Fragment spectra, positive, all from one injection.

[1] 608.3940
81.070 10 C6H9+
95.086 9 C7H11+
107.084 8
121.100 9 C9H13+
133.108 20
149.096 9 C10H13O+
151.110 13
159.120 7
161.134 15 C12H17+
169.122 10 C10H17O2+
177.125 8
185.139 12
191.142 13 C13H19O+
199.144 19
213.159 9
273.194 10
277.219 10
279.233 59 C18H31O2+
296.229 17
296.259 100 C18H34NO2+
297.249 13
311.197 14
313.231 14
313.245 7
314.201 7
320.254 14
353.244 15 C24H33O2+
387.311 23 C22H43O5+
405.313 41 C29H41O+
423.326 26 C29H43O2+
433.302 32
433.321 18
451.321 82 C30H43O3+
469.323 46
469.346 25 C34H45O+
608.392 31 precursor
-> Tentative composition C37H54NO6+. Confidence 0.58. RT 7.3 min.
Candidates for C37H50O6 [M+NH4]+, with the chance of each: CC1CCC2(C(=O)O)CCC3(C)C(=CCC4C5(C)CC(OC(=O)c6ccccc6)C(=O)C(C)(C)C5CCC43C)C2C1(C)O (0.10); not listed (0.90)

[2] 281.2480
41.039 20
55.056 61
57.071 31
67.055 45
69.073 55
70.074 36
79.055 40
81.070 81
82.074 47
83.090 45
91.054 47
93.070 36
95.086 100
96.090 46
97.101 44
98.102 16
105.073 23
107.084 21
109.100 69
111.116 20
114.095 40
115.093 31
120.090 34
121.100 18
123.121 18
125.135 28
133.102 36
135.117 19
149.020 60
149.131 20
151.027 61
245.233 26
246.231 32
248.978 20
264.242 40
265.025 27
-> Composition C18H33O2+; not identified further. Much of the strong signal is not assigned to this ion. RT 7.4 min.

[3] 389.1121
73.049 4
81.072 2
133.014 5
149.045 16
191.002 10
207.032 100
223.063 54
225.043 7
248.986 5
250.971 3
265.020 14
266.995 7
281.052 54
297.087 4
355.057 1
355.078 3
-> Likely siloxane background ion. Confidence 0.95. RT 7.4 min.

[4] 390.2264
88.076 6
91.056 11
105.069 43 C8H9+
107.049 57 C7H7O+
109.067 8
111.047 5
121.065 22 C8H9O+
133.064 100 C9H9O+
135.078 9
135.088 6
145.064 24 C10H9O+
147.079 49 C10H11O+
149.042 16
150.048 9
155.073 12
159.082 5 C11H11O+
163.076 54 C10H11O2+
165.091 6 C10H13O2+
173.081 15 C8H13O4+
173.099 6
181.086 30 C10H13O3+
190.999 8
207.032 34
207.099 8
208.033 38
223.063 13
223.126 6
224.063 29
249.988 9
268.993 9
281.046 5
282.049 28
289.130 5
298.316 18
342.328 5
373.191 18
-> Tentative composition C22H32NO5+. Confidence 0.82. RT 7.4 min.

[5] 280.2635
41.041 11
55.055 39 C4H7+
57.072 16
67.056 48
69.071 54 C5H9+
79.058 29
81.071 100 C6H9+
83.087 49 C6H11+
91.055 31 C7H7+
93.069 47 C7H9+
95.087 82 C7H11+
97.101 25 C7H13+
100.075 11 C5H10NO+
105.071 18 C8H9+
107.086 28 C8H11+
109.101 37 C8H13+
111.082 12
111.117 11 C8H15+
114.091 11 C6H12NO+
119.086 15 C9H11+
121.028 19
121.101 31 C9H13+
123.117 16 C9H15+
133.101 30 C10H13+
135.117 13 C10H15+
137.098 12
147.118 11
149.023 35
150.027 53
151.109 10
161.132 17
163.150 14
189.163 10
245.227 32 C18H29+ (loss of H2O + NH3)
263.240 48
280.263 33 precursor
-> Tentatively the lipid FA 18:2 amide (C18H33NO, [M+H]+). Confidence 0.65. RT 7.4 min.

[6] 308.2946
55.057 50
57.071 10 C4H9+
67.055 45 C5H7+
69.072 64
71.089 10
79.056 38
81.070 86 C6H9+
83.087 55 C6H11+
91.054 19 C7H7+
93.070 24 C7H9+
95.087 95 C7H11+
97.064 14 C6H9O+
97.102 28 C7H13+
100.076 13 C5H10NO+
105.069 18 C8H9+
107.085 19 C8H11+
109.102 50 C8H13+
111.080 12 C7H11O+
111.117 12 C8H15+
119.086 17 C9H11+
121.103 29 C9H13+
123.115 23 C9H15+
133.100 40 C10H13+
135.115 22
137.132 11 C10H17+
147.118 17
151.146 11
161.130 17
175.147 14
177.162 11 C13H21+
179.178 11 C13H23+
193.196 15 C14H25+
273.257 71 C20H33+ (loss of H2O + NH3)
290.279 10
291.267 100 C20H35O+ (loss of NH3)
308.296 42 precursor
-> Likely formula C20H37NO ([M+H]+, ion C20H38NO+). Confidence 0.75. RT 7.4 min.

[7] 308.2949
55.056 48
57.072 14
67.055 46 C5H7+
69.071 52 C5H9+
79.055 31 C6H7+
81.070 100 C6H9+
83.086 46 C6H11+
86.060 13 C4H8NO+
91.055 20 C7H7+
93.068 26 C7H9+
95.085 90 C7H11+
97.065 10 C6H9O+
97.101 30 C7H13+
100.075 9 C5H10NO+
105.071 24 C8H9+
107.086 21 C8H11+
109.100 46 C8H13+
111.116 9 C8H15+
119.086 30 C9H11+
121.100 27 C9H13+
123.116 27 C9H15+
133.099 20
135.117 16 C10H15+
137.094 11
137.131 13 C10H17+
147.115 21
149.131 12
151.109 12
161.129 11
163.149 10 C12H19+
165.168 11
175.149 10
191.176 11
273.255 43
291.265 65
308.295 37 precursor
-> Likely formula C20H37NO ([M+H]+, ion C20H38NO+). Confidence 0.75. RT 7.4 min.

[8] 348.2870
77.038 4 C6H5+
91.053 3 C7H7+
91.061 1
105.070 18 C8H9+
107.049 17 C7H7O+
121.063 6 C6H10NaO+
133.065 30
145.061 4
159.074 2
163.071 2
163.082 6
181.088 2
207.109 1
211.074 4
300.309 3
348.286 100 precursor
-> Composition C20H39NNaO2+; not identified further. Another ion of the same compound would help confirm this. Confidence 0.94. RT 7.4 min.

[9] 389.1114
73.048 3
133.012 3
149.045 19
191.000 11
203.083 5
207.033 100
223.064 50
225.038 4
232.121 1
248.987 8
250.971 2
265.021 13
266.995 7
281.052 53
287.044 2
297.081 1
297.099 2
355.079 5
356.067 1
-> Likely siloxane background ion. Confidence 0.95. RT 7.4 min.

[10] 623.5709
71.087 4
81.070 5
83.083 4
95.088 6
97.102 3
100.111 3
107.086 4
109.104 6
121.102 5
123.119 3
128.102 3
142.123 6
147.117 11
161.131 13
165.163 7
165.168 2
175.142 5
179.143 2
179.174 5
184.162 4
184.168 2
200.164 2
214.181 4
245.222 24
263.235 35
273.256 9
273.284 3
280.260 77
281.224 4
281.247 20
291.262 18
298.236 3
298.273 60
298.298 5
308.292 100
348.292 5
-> Low-mass fragments fit 147.117 C11H15+, 121.102 C9H13+. RT 7.4 min.

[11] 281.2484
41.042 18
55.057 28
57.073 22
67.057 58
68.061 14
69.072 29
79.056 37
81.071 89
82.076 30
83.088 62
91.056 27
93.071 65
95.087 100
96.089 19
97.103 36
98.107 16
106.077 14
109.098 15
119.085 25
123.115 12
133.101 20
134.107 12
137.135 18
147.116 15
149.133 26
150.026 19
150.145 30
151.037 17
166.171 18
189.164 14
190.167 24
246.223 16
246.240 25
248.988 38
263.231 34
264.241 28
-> Composition C18H33O2+; not identified further. Much of the strong signal is not assigned to this ion. RT 7.4 min.

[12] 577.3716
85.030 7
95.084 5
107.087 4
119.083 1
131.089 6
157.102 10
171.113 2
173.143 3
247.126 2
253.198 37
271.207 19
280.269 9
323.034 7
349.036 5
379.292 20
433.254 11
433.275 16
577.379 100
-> Tentative composition C33H53O8+. RT 7.4 min.

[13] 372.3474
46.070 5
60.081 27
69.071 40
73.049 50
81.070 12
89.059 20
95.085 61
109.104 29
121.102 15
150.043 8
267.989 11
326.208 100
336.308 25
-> Tentative composition C22H46NO3+. RT 7.5 min.

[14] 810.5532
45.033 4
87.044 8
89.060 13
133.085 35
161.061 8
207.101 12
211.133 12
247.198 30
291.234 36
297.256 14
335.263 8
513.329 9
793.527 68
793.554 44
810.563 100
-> Mass differences fit NH3 to 793.527. Low-mass fragments fit 89.060 C4H9O2+, 87.044 C4H7O2+, 45.033 C2H5O+. RT 7.5 min.

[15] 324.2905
43.058 14
55.056 11
67.056 50
69.073 19
71.088 23
79.054 12 C6H7+
81.071 66 C6H9+
83.088 14
85.064 8 C5H9O+
93.071 20 C7H9+
95.086 82 C7H11+
97.065 8 C6H9O+
97.102 11 C7H13+
99.081 18 C6H11O+
100.113 8
105.071 9 C8H9+
109.102 55 C8H13+
119.085 9 C9H11+
121.100 16 C9H13+
123.118 9 C9H15+
127.113 12
133.100 14 C10H13+
135.115 8 C10H15+
137.134 12
145.104 7
159.116 8 C12H15+
173.133 7 C13H17+
175.149 14 C13H19+
209.186 19
223.171 6 C14H23O2+
226.215 6 C14H28NO+ (loss of C6H10O)
261.259 12 C19H33+ (loss of CH5NO2)
271.241 14 C20H31+ (loss of 2 H2O + NH3)
279.263 7
289.251 39 C20H33O+ (loss of H2O + NH3)
307.260 100
-> Composition C20H38NO2+; not identified further. Confidence 1.00. RT 7.5 min.

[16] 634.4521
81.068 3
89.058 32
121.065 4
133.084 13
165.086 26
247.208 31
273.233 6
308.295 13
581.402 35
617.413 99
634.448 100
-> Composition C33H64NO10+; not identified further. This scan alone may not settle the call. RT 7.5 min.

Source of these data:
Source given for the study: unidentified soil organisms
Instrument: TripleTOF 5600
Study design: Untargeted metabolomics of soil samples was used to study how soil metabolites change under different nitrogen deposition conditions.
Run details: method: positive mode, TripleTOF 5600; material: soil
Title: Nitrogen deposition soil samples
Tags: untargeted soil metabolomics
Repository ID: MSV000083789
